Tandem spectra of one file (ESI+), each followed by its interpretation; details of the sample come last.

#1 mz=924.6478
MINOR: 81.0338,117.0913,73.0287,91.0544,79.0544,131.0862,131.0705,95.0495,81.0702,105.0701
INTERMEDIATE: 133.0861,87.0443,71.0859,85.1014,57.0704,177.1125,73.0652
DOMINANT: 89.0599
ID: [M+NH4]+ of C44H90O18; a weak lead is CCCCCCCCCCOCCOCCOCCOCCOCCOCCOCCOCCOCCOCCOCCOCCOCCOCCOCCOCCOCCO or something close to it. A better scan would help confirm this. Confidence 0.51. RT = 6.2 min.
Structure candidates for C44H90O18 [M+NH4]+, most likely first: CCCCCCCCCCOCCOCCOCCOCCOCCOCCOCCOCCOCCOCCOCCOCCOCCOCCOCCOCCOCCO: 0.30; something else: 0.70
Peak assignments: 131.0862 C10H11+; 131.0705 C6H11O3+; 117.0913 C6H13O2+; 105.0701 C8H9+; 95.0495 C6H7O+; 91.0544 C7H7+; 89.0599 C4H9O2+; 87.0443 C4H7O2+; 85.1014 C6H13+; 81.0702 C6H9+; 81.0338 C5H5O+; 79.0544 C6H7+; 73.0652 C4H9O+; 73.0287 C3H5O2+; 71.0859 C5H11+; 57.0704 C4H9+

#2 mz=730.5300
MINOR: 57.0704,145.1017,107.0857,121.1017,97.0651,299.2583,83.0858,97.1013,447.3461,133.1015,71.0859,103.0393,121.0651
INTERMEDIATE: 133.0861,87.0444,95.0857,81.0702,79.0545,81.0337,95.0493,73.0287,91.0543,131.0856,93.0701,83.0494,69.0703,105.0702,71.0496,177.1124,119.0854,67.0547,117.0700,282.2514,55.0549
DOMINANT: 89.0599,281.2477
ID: Formula candidates: C40H76NO8S+, score 0.25. Fragments with one fitting formula: 145.1017 C11H13+, 131.0856 C10H11+, 121.1017 C9H13+, 121.0651 C8H9O+, 119.0854 C9H11+, 117.0700 C9H9+, 107.0857 C8H11+, 105.0702 C8H9+, 103.0393 C4H7O3+, 97.1013 C7H13+, 97.0651 C6H9O+, 95.0857 C7H11+, 95.0493 C6H7O+, 93.0701 C7H9+, 91.0543 C7H7+, 89.0599 C4H9O2+, 87.0444 C4H7O2+, 83.0858 C6H11+, 83.0494 C5H7O+, 81.0702 C6H9+, 81.0337 C5H5O+, 79.0545 C6H7+, 73.0287 C3H5O2+, 71.0859 C5H11+, 71.0496 C4H7O+, 69.0703 C5H9+, 67.0547 C5H7+, 57.0704 C4H9+, 55.0549 C4H7+. Often a marker: 89.0599 (polyethylene glycol unit); isomers are possible. RT = 6.2 min

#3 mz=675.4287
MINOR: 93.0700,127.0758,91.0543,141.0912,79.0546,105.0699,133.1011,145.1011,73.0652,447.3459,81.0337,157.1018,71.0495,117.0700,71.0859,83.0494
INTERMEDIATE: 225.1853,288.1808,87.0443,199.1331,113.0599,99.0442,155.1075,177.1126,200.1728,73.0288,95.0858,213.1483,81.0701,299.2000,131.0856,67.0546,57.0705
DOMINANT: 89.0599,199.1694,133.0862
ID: Ion formula probably C30H63N2O14+. This ion alone may not settle the call. Confidence 0.51. RT = 6.2 min.
Peak assignments: 447.3459 C28H47O4+; 299.2000 C20H27O2+; 288.1808 C14H26NO5+; 225.1853 C14H25O2+; 213.1483 C12H21O3+; 199.1694 C12H23O2+; 199.1331 C11H19O3+; 157.1018 C12H13+; 155.1075 C9H15O2+; 145.1011 C11H13+; 141.0912 C8H13O2+; 131.0856 C10H11+; 127.0758 C7H11O2+; 117.0700 C9H9+; 113.0599 C6H9O2+; 105.0699 C8H9+; 99.0442 C5H7O2+; 95.0858 C7H11+; 93.0700 C7H9+; 91.0543 C7H7+; 89.0599 C4H9O2+; 87.0443 C4H7O2+; 83.0494 C5H7O+; 81.0701 C6H9+; 81.0337 C5H5O+; 79.0546 C6H7+; 73.0652 C4H9O+; 73.0288 C3H5O2+; 71.0859 C5H11+; 71.0495 C4H7O+; 67.0546 C5H7+; 57.0705 C4H9+

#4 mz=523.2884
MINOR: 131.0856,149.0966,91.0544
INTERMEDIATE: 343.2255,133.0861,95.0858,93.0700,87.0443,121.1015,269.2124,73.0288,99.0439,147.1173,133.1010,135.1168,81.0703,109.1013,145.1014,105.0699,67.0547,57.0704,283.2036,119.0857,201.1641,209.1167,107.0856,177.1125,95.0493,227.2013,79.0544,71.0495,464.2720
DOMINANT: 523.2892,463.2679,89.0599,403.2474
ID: C26H44NaO9+; most likely C26H44O9 as [M+Na]+. No structure assigned. Confidence 0.86. RT = 6.2 min.
Peak assignments: 523.2892 C26H44NaO9+ precursor; 463.2679 C24H40NaO7+ (C2H4O2 lost); 343.2255 C20H32NaO3+; 283.2036 C18H28NaO+; 269.2124 C16H29O3+; 227.2013 C14H27O2+; 209.1167 C12H17O3+; 201.1641 C15H21+; 149.0966 C10H13O+; 147.1173 C11H15+; 145.1014 C11H13+; 135.1168 C10H15+; 131.0856 C10H11+; 121.1015 C9H13+; 119.0857 C9H11+; 109.1013 C8H13+; 107.0856 C8H11+; 105.0699 C8H9+; 99.0439 C5H7O2+; 95.0858 C7H11+; 95.0493 C6H7O+; 93.0700 C7H9+; 91.0544 C7H7+; 89.0599 C4H9O2+; 87.0443 C4H7O2+; 81.0703 C6H9+; 79.0544 C6H7+; 73.0288 C3H5O2+; 71.0495 C4H7O+; 67.0547 C5H7+; 57.0704 C4H9+

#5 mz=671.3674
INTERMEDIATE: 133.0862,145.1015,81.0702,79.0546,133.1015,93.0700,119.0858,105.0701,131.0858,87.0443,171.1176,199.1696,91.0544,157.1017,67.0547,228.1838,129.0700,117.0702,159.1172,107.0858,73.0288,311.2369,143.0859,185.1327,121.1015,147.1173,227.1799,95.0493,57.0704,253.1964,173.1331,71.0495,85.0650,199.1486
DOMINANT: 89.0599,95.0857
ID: Fragments with one fitting formula: 173.1331 C13H17+, 171.1176 C13H15+, 159.1172 C12H15+, 157.1017 C12H13+, 147.1173 C11H15+, 145.1015 C11H13+, 143.0859 C11H11+, 131.0858 C10H11+, 129.0700 C10H9+, 121.1015 C9H13+, 119.0858 C9H11+, 117.0702 C9H9+, 107.0858 C8H11+, 105.0701 C8H9+, 95.0857 C7H11+, 95.0493 C6H7O+, 93.0700 C7H9+, 91.0544 C7H7+, 89.0599 C4H9O2+, 87.0443 C4H7O2+, 85.0650 C5H9O+, 81.0702 C6H9+, 79.0546 C6H7+, 73.0288 C3H5O2+, 71.0495 C4H7O+, 67.0547 C5H7+, 57.0704 C4H9+. Often a marker: 91.0544 (benzyl or tropylium), 89.0599 (polyethylene glycol unit); isomers are possible. RT = 6.2 min

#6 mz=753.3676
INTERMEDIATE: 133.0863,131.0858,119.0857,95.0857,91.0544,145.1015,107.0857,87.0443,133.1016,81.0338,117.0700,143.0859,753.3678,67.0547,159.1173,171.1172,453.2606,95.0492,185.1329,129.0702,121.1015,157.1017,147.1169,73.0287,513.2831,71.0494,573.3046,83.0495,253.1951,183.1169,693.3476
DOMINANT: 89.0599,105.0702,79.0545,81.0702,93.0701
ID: C36H58NaO15+; most likely C36H58O15 as [M+Na]+. No structure assigned. This ion alone may not settle the call. Confidence 0.73. RT = 6.2 min.
Peak assignments: 753.3678 C36H58NaO15+ precursor; 693.3476 C34H54NaO13+ (C2H4O2 lost); 573.3046 C30H46NaO9+; 513.2831 C28H42NaO7+; 453.2606 C26H38NaO5+; 253.1951 C19H25+; 185.1329 C14H17+; 183.1169 C14H15+; 171.1172 C13H15+; 159.1173 C12H15+; 157.1017 C12H13+; 147.1169 C11H15+; 145.1015 C11H13+; 143.0859 C11H11+; 131.0858 C10H11+; 129.0702 C10H9+; 121.1015 C9H13+; 119.0857 C9H11+; 117.0700 C9H9+; 107.0857 C8H11+; 105.0702 C8H9+; 95.0857 C7H11+; 95.0492 C6H7O+; 93.0701 C7H9+; 91.0544 C7H7+; 89.0599 C4H9O2+; 87.0443 C4H7O2+; 83.0495 C5H7O+; 81.0702 C6H9+; 81.0338 C5H5O+; 79.0545 C6H7+; 73.0287 C3H5O2+; 71.0494 C4H7O+; 67.0547 C5H7+

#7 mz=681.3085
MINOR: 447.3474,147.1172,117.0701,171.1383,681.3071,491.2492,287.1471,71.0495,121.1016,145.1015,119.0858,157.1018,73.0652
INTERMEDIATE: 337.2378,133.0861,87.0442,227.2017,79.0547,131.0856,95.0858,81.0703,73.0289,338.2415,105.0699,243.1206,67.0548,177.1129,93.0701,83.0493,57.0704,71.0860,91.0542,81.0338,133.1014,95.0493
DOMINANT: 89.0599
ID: Formula candidates: C29H49N2O16+, score 0.20; C32H50NaO14+, score 0.11. Fragments with one fitting formula: 171.1383 C10H19O2+, 157.1018 C12H13+, 147.1172 C11H15+, 145.1015 C11H13+, 131.0856 C10H11+, 121.1016 C9H13+, 119.0858 C9H11+, 117.0701 C9H9+, 105.0699 C8H9+, 95.0858 C7H11+, 95.0493 C6H7O+, 93.0701 C7H9+, 91.0542 C7H7+, 89.0599 C4H9O2+, 87.0442 C4H7O2+, 83.0493 C5H7O+, 81.0703 C6H9+, 81.0338 C5H5O+, 79.0547 C6H7+, 73.0652 C4H9O+, 73.0289 C3H5O2+, 71.0860 C5H11+, 71.0495 C4H7O+, 67.0548 C5H7+, 57.0704 C4H9+. Often a marker: 89.0599 (polyethylene glycol unit); isomers are possible. RT = 6.2 min

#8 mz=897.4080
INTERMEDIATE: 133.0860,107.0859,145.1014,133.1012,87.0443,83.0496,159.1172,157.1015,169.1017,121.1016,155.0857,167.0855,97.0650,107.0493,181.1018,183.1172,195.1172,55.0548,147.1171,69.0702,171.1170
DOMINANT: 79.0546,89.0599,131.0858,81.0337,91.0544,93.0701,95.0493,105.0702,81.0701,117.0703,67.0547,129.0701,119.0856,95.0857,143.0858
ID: Fragments with one fitting formula: 171.1170 C13H15+, 169.1017 C13H13+, 159.1172 C12H15+, 157.1015 C12H13+, 155.0857 C12H11+, 147.1171 C11H15+, 145.1014 C11H13+, 143.0858 C11H11+, 131.0858 C10H11+, 129.0701 C10H9+, 121.1016 C9H13+, 119.0856 C9H11+, 117.0703 C9H9+, 107.0859 C8H11+, 107.0493 C7H7O+, 105.0702 C8H9+, 97.0650 C6H9O+, 95.0857 C7H11+, 95.0493 C6H7O+, 93.0701 C7H9+, 91.0544 C7H7+, 89.0599 C4H9O2+, 87.0443 C4H7O2+, 83.0496 C5H7O+, 81.0701 C6H9+, 81.0337 C5H5O+, 79.0546 C6H7+, 69.0702 C5H9+, 67.0547 C5H7+, 55.0548 C4H7+. Often a marker: 91.0544 (benzyl or tropylium), 89.0599 (polyethylene glycol unit); isomers are possible. RT = 6.2 min

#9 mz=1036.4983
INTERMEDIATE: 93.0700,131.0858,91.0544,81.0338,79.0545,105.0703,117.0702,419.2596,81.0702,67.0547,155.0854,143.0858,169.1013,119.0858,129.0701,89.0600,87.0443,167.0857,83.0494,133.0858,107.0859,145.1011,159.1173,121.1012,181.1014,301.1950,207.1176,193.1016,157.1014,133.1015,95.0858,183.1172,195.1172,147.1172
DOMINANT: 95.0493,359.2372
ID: Fragments with one fitting formula: 169.1013 C13H13+, 159.1173 C12H15+, 157.1014 C12H13+, 155.0854 C12H11+, 147.1172 C11H15+, 145.1011 C11H13+, 143.0858 C11H11+, 131.0858 C10H11+, 129.0701 C10H9+, 121.1012 C9H13+, 119.0858 C9H11+, 117.0702 C9H9+, 107.0859 C8H11+, 105.0703 C8H9+, 95.0858 C7H11+, 95.0493 C6H7O+, 93.0700 C7H9+, 91.0544 C7H7+, 89.0600 C4H9O2+, 87.0443 C4H7O2+, 83.0494 C5H7O+, 81.0702 C6H9+, 81.0338 C5H5O+, 79.0545 C6H7+, 67.0547 C5H7+. Often a marker: 91.0544 (benzyl or tropylium), 89.0600 (polyethylene glycol unit); isomers are possible. RT = 6.2 min

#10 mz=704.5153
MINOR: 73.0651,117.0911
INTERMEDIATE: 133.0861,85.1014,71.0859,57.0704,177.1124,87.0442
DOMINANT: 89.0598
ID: [M+NH4]+ of C34H70O13; a weak lead is CCCCCCCCCCOCCOCCOCCOCCOCCOCCOCCOCCOCCOCCOCCOCCO or something close to it. Likely class: Organooxygen compounds. Confidence 0.58. RT = 6.3 min.
Structure candidates for C34H70O13 [M+NH4]+, most likely first: CCCCCCCCCCOCCOCCOCCOCCOCCOCCOCCOCCOCCOCCOCCOCCO: 0.58; something else: 0.42
Peak assignments: 117.0911 C6H13O2+; 89.0598 C4H9O2+; 87.0442 C4H7O2+; 85.1014 C6H13+; 73.0651 C4H9O+; 71.0859 C5H11+; 57.0704 C4H9+

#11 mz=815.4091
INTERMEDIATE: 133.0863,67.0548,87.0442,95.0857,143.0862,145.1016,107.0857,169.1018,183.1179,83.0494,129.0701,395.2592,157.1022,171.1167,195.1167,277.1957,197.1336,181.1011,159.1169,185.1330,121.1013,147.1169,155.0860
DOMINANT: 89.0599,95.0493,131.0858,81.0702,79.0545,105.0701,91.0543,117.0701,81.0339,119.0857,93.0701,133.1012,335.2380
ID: Fragments with one fitting formula: 171.1167 C13H15+, 169.1018 C13H13+, 159.1169 C12H15+, 155.0860 C12H11+, 147.1169 C11H15+, 145.1016 C11H13+, 143.0862 C11H11+, 131.0858 C10H11+, 129.0701 C10H9+, 121.1013 C9H13+, 119.0857 C9H11+, 117.0701 C9H9+, 107.0857 C8H11+, 105.0701 C8H9+, 95.0857 C7H11+, 95.0493 C6H7O+, 93.0701 C7H9+, 91.0543 C7H7+, 89.0599 C4H9O2+, 87.0442 C4H7O2+, 83.0494 C5H7O+, 81.0702 C6H9+, 81.0339 C5H5O+, 79.0545 C6H7+, 67.0548 C5H7+. Often a marker: 91.0543 (benzyl or tropylium), 89.0599 (polyethylene glycol unit); isomers are possible. RT = 6.2 min

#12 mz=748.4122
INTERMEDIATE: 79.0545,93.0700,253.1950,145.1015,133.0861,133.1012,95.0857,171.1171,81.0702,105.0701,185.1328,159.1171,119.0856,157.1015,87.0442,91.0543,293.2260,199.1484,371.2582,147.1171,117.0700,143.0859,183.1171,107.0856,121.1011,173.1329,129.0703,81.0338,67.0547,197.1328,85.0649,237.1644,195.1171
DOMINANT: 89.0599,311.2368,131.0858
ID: C36H62NO15+; most likely C36H58O15 as [M+NH4]+. No structure assigned. Confidence 0.79. RT = 6.2 min.
Peak assignments: 371.2582 C24H35O3+; 311.2368 C22H31O+; 293.2260 C22H29+; 253.1950 C19H25+; 237.1644 C18H21+; 199.1484 C15H19+; 197.1328 C15H17+; 195.1171 C15H15+; 185.1328 C14H17+; 183.1171 C14H15+; 173.1329 C13H17+; 171.1171 C13H15+; 159.1171 C12H15+; 157.1015 C12H13+; 147.1171 C11H15+; 145.1015 C11H13+; 143.0859 C11H11+; 131.0858 C10H11+; 129.0703 C10H9+; 121.1011 C9H13+; 119.0856 C9H11+; 117.0700 C9H9+; 107.0856 C8H11+; 105.0701 C8H9+; 95.0857 C7H11+; 93.0700 C7H9+; 91.0543 C7H7+; 89.0599 C4H9O2+; 87.0442 C4H7O2+; 85.0649 C5H9O+; 81.0702 C6H9+; 81.0338 C5H5O+; 79.0545 C6H7+; 67.0547 C5H7+

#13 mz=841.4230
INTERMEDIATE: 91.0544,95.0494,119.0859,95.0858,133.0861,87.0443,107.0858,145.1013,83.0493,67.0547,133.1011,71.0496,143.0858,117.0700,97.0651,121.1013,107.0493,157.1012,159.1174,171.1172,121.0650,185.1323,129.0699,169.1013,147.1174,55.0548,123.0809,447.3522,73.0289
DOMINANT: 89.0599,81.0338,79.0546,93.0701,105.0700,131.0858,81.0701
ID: Fragments with one fitting formula: 171.1172 C13H15+, 169.1013 C13H13+, 159.1174 C12H15+, 157.1012 C12H13+, 147.1174 C11H15+, 145.1013 C11H13+, 143.0858 C11H11+, 131.0858 C10H11+, 129.0699 C10H9+, 123.0809 C8H11O+, 121.1013 C9H13+, 121.0650 C8H9O+, 119.0859 C9H11+, 117.0700 C9H9+, 107.0858 C8H11+, 107.0493 C7H7O+, 105.0700 C8H9+, 97.0651 C6H9O+, 95.0858 C7H11+, 95.0494 C6H7O+, 93.0701 C7H9+, 91.0544 C7H7+, 89.0599 C4H9O2+, 87.0443 C4H7O2+, 83.0493 C5H7O+, 81.0701 C6H9+, 81.0338 C5H5O+, 79.0546 C6H7+, 73.0289 C3H5O2+, 71.0496 C4H7O+, 67.0547 C5H7+, 55.0548 C4H7+. Often a marker: 91.0544 (benzyl or tropylium), 89.0599 (polyethylene glycol unit); isomers are possible. RT = 6.2 min

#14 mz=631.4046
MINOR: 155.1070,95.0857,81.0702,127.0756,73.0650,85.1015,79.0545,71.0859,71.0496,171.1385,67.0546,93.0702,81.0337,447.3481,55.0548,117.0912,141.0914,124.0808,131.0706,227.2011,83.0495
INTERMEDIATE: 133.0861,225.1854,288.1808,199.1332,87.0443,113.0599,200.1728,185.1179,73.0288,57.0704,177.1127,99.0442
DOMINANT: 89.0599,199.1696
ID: Formula candidates: C33H59O11+, score 0.68. Top candidate: [M+H]+ of C33H58O11. Assuming C33H59O11+: assigned ions: 447.3481 C28H47O4+, 227.2011 C14H27O2+, 225.1854 C14H25O2+, 199.1696 C12H23O2+, 199.1332 C11H19O3+, 185.1179 C10H17O3+, 171.1385 C10H19O2+, 155.1070 C9H15O2+, 141.0914 C8H13O2+, 131.0706 C6H11O3+, 127.0756 C7H11O2+, 117.0912 C6H13O2+, 113.0599 C6H9O2+, 99.0442 C5H7O2+, 95.0857 C7H11+, 93.0702 C7H9+, 89.0599 C4H9O2+, 87.0443 C4H7O2+, 85.1015 C6H13+, 83.0495 C5H7O+, 81.0702 C6H9+, 81.0337 C5H5O+, 79.0545 C6H7+, 73.0650 C4H9O+, 73.0288 C3H5O2+, 71.0859 C5H11+, 71.0496 C4H7O+, 67.0546 C5H7+, 57.0704 C4H9+, 55.0548 C4H7+. RT = 6.2 min

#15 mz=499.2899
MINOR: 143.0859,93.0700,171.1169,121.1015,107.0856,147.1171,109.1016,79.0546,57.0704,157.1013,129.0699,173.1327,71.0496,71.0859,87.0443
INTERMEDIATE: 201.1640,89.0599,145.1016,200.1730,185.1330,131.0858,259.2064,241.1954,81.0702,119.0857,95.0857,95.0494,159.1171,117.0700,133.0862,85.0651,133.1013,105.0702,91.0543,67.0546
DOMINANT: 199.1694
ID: Formula candidates: C26H43O9+, score 0.76. Assuming C26H43O9+: fragments: 259.2064 C18H27O+, 241.1954 C18H25+, 201.1640 C15H21+, 199.1694 C12H23O2+, 185.1330 C14H17+, 173.1327 C13H17+, 171.1169 C13H15+, 159.1171 C12H15+, 157.1013 C12H13+, 147.1171 C11H15+, 145.1016 C11H13+, 143.0859 C11H11+, 131.0858 C10H11+, 129.0699 C10H9+, 121.1015 C9H13+, 119.0857 C9H11+, 117.0700 C9H9+, 109.1016 C8H13+, 107.0856 C8H11+, 105.0702 C8H9+, 95.0857 C7H11+, 95.0494 C6H7O+, 93.0700 C7H9+, 91.0543 C7H7+, 89.0599 C4H9O2+, 87.0443 C4H7O2+, 85.0651 C5H9O+, 81.0702 C6H9+, 79.0546 C6H7+, 71.0859 C5H11+, 71.0496 C4H7O+, 67.0546 C5H7+, 57.0704 C4H9+. RT = 6.2 min

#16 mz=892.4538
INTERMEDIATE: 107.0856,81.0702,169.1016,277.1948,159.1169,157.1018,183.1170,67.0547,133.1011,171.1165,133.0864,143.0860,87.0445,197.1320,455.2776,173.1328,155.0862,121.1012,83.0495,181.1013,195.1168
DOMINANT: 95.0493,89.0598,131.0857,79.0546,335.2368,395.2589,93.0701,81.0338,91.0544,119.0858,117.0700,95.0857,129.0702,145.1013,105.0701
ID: Fragments with one fitting formula: 173.1328 C13H17+, 171.1165 C13H15+, 169.1016 C13H13+, 159.1169 C12H15+, 157.1018 C12H13+, 155.0862 C12H11+, 145.1013 C11H13+, 143.0860 C11H11+, 131.0857 C10H11+, 129.0702 C10H9+, 121.1012 C9H13+, 119.0858 C9H11+, 117.0700 C9H9+, 107.0856 C8H11+, 105.0701 C8H9+, 95.0857 C7H11+, 95.0493 C6H7O+, 93.0701 C7H9+, 91.0544 C7H7+, 89.0598 C4H9O2+, 87.0445 C4H7O2+, 83.0495 C5H7O+, 81.0702 C6H9+, 81.0338 C5H5O+, 79.0546 C6H7+, 67.0547 C5H7+. Often a marker: 91.0544 (benzyl or tropylium), 89.0598 (polyethylene glycol unit); isomers are possible. RT = 6.2 min

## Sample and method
Instrument: Q Exactive
Method: C18 RP-UHPLC Q Exactive positive
Run type: blank
Data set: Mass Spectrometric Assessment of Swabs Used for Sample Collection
Tags: Swab, metabolomics, GNPS, feces
